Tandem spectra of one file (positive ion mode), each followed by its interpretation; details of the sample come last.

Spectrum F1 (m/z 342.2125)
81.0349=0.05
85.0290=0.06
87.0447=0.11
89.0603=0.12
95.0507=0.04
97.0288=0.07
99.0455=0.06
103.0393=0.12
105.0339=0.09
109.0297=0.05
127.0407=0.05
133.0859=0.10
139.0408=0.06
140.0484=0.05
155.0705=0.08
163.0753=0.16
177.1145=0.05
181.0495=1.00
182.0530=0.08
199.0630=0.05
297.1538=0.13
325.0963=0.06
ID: Tentative composition C14H32NO8+. Estimated probability 0.67. Observed at 102 s.

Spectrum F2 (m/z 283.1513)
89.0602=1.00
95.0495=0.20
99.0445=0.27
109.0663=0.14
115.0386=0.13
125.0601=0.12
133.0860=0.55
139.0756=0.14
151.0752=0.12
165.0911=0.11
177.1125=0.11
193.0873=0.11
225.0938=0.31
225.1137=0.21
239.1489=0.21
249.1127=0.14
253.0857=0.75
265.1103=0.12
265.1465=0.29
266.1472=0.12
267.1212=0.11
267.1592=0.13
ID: Low-mass fragments fit 133.0860 C6H13O3+, 115.0386 C5H7O3+, 99.0445 C5H7O2+, 89.0602 C4H9O2+. Commonly read as 133.0860 (polyethylene glycol unit), 89.0602 (polyethylene glycol unit), though other structures fit. Observed at 102 s.

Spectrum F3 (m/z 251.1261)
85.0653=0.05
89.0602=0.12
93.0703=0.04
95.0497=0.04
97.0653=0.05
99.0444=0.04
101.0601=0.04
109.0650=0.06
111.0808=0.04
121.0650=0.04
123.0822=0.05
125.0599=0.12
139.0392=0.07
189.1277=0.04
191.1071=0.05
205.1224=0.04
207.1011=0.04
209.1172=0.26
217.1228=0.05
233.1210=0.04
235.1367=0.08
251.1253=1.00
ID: Tentative composition C12H20NaO4+. This scan alone may not settle the call. Estimated probability 0.86. Observed at 102 s.

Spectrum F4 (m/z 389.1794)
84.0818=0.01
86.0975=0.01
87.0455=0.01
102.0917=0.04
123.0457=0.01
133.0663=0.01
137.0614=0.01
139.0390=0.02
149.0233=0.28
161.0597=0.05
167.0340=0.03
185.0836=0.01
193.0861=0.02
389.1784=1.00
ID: Low-mass fragments fit 139.0390 C7H7O3+, 102.0917 C5H12NO+. Observed at 104 s.

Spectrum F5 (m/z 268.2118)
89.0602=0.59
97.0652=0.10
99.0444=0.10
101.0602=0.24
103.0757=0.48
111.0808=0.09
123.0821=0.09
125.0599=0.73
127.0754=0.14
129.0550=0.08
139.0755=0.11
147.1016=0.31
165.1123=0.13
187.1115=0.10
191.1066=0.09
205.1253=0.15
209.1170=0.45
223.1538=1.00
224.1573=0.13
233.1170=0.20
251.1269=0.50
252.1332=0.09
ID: Losses from the precursor: C2H7N to 223.1538. Peaks explained: 223.1538 C10H23O5+, 125.0599 C7H9O2+. Tentative composition C12H30NO5+. Estimated probability 0.57. Observed at 104 s.

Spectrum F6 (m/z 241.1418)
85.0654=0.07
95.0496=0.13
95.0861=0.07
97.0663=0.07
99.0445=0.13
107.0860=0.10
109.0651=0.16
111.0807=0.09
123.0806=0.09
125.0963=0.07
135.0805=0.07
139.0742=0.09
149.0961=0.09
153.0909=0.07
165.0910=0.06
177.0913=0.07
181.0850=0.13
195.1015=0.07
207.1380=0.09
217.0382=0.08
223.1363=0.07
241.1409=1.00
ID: Tentative composition C11H22NaO4+. This scan alone may not settle the call. Observed at 104 s.

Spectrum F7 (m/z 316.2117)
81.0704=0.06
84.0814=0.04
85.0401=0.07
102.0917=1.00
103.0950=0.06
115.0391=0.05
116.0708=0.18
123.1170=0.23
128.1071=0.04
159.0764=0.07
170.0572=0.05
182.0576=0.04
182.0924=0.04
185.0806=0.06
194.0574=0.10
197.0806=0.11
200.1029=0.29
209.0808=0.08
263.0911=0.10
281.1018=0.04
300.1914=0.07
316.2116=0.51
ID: Ion C16H30NO5+, likely [M+H]+ of C16H29NO5; structure open. Estimated probability 0.84. Observed at 105 s.
Structure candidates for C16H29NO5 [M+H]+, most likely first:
  COC(=O)CCC(=O)OCCN1C(C)(C)CC(O)CC1(C)C, p=13%
  not listed, p=87%

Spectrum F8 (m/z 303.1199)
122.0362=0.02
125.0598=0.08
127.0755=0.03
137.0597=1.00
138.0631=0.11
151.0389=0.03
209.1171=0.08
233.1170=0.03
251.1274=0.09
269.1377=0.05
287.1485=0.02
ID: Low-mass fragments fit 125.0598 C7H9O2+. Observed at 105 s.

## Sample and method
Listed for the study as a whole: Homo sapiens, environmental samples
Acquired on: Orbitrap (Q-Exactive)
Study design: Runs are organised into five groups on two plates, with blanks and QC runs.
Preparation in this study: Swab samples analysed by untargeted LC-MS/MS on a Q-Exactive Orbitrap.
Material: swab
